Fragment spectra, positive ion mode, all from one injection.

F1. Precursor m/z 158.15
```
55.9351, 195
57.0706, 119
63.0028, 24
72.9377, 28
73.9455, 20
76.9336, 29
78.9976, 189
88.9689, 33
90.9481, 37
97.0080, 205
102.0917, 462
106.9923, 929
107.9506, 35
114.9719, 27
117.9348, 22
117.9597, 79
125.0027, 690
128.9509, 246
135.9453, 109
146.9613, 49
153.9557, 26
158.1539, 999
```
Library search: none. No formula scored well. RT = 233 s

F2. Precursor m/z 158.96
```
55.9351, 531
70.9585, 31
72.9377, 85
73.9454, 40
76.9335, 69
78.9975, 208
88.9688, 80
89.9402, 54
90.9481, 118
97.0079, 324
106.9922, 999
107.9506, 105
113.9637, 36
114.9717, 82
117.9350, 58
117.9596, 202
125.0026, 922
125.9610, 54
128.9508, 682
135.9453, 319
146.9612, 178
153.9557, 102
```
Likely inorganic or metal-containing ion. RT = 224 s

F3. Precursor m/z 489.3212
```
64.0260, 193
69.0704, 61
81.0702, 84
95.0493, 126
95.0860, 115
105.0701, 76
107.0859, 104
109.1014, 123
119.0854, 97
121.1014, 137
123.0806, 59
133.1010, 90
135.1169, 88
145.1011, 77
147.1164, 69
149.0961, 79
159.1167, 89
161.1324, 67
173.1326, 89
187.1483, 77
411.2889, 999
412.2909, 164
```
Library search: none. No formula scored well. Fragments with one fitting formula: 149.0961 C10H13O+, 123.0806 C8H11O+, 119.0854 C9H11+, 109.1014 C8H13+, 107.0859 C8H11+, 105.0701 C8H9+, 95.0860 C7H11+, 95.0493 C6H7O+, 81.0702 C6H9+, 69.0704 C5H9+. RT = 231 s

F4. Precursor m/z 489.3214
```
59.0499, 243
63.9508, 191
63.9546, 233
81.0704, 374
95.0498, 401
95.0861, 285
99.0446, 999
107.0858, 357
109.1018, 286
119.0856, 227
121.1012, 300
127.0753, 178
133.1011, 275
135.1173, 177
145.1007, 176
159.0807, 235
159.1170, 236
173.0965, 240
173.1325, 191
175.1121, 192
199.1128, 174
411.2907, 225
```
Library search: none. No formula scored well. Fragments with one fitting formula: 119.0856 C9H11+, 109.1018 C8H13+, 107.0858 C8H11+, 99.0446 C5H7O2+, 95.0861 C7H11+, 95.0498 C6H7O+, 81.0704 C6H9+, 59.0499 C3H7O+. RT = 236 s

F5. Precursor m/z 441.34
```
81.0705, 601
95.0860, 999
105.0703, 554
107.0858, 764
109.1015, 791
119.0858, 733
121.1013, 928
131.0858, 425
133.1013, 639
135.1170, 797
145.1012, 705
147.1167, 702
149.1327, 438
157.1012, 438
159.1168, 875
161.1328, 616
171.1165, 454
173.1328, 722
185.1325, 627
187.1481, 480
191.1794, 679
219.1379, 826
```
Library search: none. No formula scored well. Fragments with one fitting formula: 171.1165 C13H15+, 157.1012 C12H13+, 131.0858 C10H11+, 119.0858 C9H11+, 109.1015 C8H13+, 107.0858 C8H11+, 105.0703 C8H9+, 95.0860 C7H11+, 81.0705 C6H9+. RT = 230 s

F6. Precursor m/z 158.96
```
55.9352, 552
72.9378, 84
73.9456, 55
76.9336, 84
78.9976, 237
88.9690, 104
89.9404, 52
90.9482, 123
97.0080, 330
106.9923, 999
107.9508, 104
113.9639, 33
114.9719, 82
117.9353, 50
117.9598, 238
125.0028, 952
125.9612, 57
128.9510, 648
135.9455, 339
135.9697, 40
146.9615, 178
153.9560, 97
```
Likely inorganic or metal-containing ion. RT = 231 s

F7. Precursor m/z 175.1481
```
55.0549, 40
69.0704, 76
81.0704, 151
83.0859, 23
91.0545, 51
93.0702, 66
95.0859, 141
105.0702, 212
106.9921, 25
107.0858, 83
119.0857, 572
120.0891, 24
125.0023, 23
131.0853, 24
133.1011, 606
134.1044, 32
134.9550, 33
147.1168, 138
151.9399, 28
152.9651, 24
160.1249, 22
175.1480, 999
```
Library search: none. No formula scored well. Fragments with one fitting formula: 119.0857 C9H11+, 107.0858 C8H11+, 105.0702 C8H9+, 95.0859 C7H11+, 93.0702 C7H9+, 91.0545 C7H7+, 81.0704 C6H9+, 69.0704 C5H9+, 55.0549 C4H7+. RT = 228 s

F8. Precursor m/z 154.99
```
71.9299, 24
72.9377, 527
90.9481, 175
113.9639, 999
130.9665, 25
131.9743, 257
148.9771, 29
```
Likely inorganic or metal-containing ion. RT = 230 s

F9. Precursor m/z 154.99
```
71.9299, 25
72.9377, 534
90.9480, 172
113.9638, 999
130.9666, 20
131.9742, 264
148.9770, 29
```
Likely inorganic or metal-containing ion. RT = 226 s

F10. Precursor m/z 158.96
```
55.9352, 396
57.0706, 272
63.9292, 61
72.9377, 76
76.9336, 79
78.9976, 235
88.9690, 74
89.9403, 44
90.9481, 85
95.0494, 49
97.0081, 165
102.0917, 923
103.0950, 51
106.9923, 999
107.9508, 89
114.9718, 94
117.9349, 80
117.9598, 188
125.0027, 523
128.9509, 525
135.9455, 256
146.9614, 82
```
Probably not a sample metabolite as such: calcium adduct ion, CaC4H2NO2Na+. RT = 234 s

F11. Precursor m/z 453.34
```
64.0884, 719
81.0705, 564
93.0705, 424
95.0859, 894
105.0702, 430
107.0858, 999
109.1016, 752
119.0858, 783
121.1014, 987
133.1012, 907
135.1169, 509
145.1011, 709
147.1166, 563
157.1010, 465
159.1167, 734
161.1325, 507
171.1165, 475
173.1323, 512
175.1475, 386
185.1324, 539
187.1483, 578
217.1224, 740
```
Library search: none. No formula scored well. Fragments with one fitting formula: 171.1165 C13H15+, 157.1010 C12H13+, 119.0858 C9H11+, 109.1016 C8H13+, 107.0858 C8H11+, 105.0702 C8H9+, 95.0859 C7H11+, 93.0705 C7H9+, 81.0705 C6H9+. RT = 232 s

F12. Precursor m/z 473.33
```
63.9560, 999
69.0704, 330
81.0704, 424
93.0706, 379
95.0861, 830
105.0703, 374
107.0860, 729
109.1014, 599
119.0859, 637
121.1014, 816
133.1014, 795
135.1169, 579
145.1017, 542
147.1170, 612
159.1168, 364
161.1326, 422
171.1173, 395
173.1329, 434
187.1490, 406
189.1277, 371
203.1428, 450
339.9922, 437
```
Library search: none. No formula scored well. Fragments with one fitting formula: 171.1173 C13H15+, 119.0859 C9H11+, 109.1014 C8H13+, 107.0860 C8H11+, 105.0703 C8H9+, 95.0861 C7H11+, 93.0706 C7H9+, 81.0704 C6H9+, 69.0704 C5H9+. RT = 235 s

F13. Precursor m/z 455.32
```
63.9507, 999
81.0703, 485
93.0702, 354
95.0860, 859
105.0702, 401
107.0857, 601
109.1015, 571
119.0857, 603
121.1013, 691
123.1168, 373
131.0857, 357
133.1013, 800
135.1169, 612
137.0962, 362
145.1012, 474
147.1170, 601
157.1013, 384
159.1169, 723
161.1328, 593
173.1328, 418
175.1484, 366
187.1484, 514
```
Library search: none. No formula scored well. Fragments with one fitting formula: 157.1013 C12H13+, 137.0962 C9H13O+, 131.0857 C10H11+, 119.0857 C9H11+, 109.1015 C8H13+, 107.0857 C8H11+, 105.0702 C8H9+, 95.0860 C7H11+, 93.0702 C7H9+, 81.0703 C6H9+. RT = 231 s

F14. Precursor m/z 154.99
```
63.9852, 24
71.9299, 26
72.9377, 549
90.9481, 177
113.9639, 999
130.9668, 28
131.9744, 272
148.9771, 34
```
Likely inorganic or metal-containing ion. RT = 233 s

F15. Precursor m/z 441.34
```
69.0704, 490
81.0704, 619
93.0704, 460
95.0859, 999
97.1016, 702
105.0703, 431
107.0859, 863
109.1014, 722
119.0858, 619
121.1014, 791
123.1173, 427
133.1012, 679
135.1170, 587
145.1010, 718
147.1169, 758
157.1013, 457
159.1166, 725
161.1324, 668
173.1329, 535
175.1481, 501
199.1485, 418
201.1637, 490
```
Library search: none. No formula scored well. Fragments with one fitting formula: 157.1013 C12H13+, 119.0858 C9H11+, 109.1014 C8H13+, 107.0859 C8H11+, 105.0703 C8H9+, 97.1016 C7H13+, 95.0859 C7H11+, 93.0704 C7H9+, 81.0704 C6H9+, 69.0704 C5H9+. RT = 223 s

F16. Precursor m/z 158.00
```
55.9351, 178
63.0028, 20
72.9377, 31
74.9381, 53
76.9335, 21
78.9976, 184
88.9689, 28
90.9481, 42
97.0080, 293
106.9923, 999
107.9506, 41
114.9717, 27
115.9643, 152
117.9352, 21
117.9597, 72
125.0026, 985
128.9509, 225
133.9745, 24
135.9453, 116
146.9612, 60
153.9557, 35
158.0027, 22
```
Likely inorganic or metal-containing ion. RT = 227 s

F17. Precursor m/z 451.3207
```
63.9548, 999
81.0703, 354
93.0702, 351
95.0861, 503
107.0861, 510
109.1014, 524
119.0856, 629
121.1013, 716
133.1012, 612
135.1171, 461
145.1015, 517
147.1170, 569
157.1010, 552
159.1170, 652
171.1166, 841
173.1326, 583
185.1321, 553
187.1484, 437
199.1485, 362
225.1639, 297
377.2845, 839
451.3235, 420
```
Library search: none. No formula scored well. Fragments with one fitting formula: 171.1166 C13H15+, 157.1010 C12H13+, 119.0856 C9H11+, 109.1014 C8H13+, 107.0861 C8H11+, 95.0861 C7H11+, 93.0702 C7H9+, 81.0703 C6H9+. RT = 231 s

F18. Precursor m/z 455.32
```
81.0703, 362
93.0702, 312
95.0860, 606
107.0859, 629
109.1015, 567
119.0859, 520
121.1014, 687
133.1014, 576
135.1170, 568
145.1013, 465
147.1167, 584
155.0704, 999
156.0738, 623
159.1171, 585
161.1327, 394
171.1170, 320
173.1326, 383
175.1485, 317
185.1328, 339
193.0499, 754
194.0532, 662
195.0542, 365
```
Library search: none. No formula scored well. Fragments with one fitting formula: 171.1170 C13H15+, 155.0704 C8H11O3+, 119.0859 C9H11+, 109.1015 C8H13+, 107.0859 C8H11+, 95.0860 C7H11+, 93.0702 C7H9+, 81.0703 C6H9+. RT = 235 s

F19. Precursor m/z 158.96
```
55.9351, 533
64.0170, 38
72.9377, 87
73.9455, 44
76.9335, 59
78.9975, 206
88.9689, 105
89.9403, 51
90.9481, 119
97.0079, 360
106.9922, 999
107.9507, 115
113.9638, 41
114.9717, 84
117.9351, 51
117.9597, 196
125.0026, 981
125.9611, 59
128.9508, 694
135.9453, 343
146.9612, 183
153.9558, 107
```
Likely inorganic or metal-containing ion. RT = 227 s

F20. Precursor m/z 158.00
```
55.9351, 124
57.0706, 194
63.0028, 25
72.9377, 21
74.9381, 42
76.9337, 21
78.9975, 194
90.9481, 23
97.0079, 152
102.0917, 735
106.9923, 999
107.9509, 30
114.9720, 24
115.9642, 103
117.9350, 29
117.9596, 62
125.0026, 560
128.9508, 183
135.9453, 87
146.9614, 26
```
Likely inorganic or metal-containing ion. A better scan would help confirm this. RT = 234 s

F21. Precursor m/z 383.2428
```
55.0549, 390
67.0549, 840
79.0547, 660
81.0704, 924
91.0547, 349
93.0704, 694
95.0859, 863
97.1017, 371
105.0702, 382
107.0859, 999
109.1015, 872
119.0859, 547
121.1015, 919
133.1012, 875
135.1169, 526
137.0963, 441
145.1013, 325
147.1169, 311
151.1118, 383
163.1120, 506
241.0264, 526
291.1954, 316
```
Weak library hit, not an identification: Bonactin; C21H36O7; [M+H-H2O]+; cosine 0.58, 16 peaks. No formula scored well. Fragments with one fitting formula: 163.1120 C11H15O+, 137.0963 C9H13O+, 119.0859 C9H11+, 109.1015 C8H13+, 107.0859 C8H11+, 105.0702 C8H9+, 97.1017 C7H13+, 95.0859 C7H11+, 93.0704 C7H9+, 91.0547 C7H7+, 81.0704 C6H9+, 79.0547 C6H7+, 67.0549 C5H7+, 55.0549 C4H7+. Commonly read as 91.0547 (benzyl or tropylium), though other structures fit. RT = 233 s

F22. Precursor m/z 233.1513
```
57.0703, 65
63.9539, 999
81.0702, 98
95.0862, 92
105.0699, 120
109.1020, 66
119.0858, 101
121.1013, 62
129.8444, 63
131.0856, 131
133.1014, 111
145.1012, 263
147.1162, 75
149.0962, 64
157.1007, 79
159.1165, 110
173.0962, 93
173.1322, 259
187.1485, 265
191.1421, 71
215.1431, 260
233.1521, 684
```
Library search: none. No formula scored well. Fragments with one fitting formula: 109.1020 C8H13+, 95.0862 C7H11+, 81.0702 C6H9+, 57.0703 C4H9+. RT = 228 s

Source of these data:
Organism or sample type: Euphorbiaceae
Mass spectrometer: Q-Exactive Plus
Preparation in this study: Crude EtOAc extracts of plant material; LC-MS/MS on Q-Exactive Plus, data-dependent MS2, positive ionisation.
Setting: New Caledonia
Method: Q-Exactive Plus, ddMS2, positive mode
Material: plant crude extract
Extract: ethyl acetate
Title: New Caledonian Euphorbiaceae part2
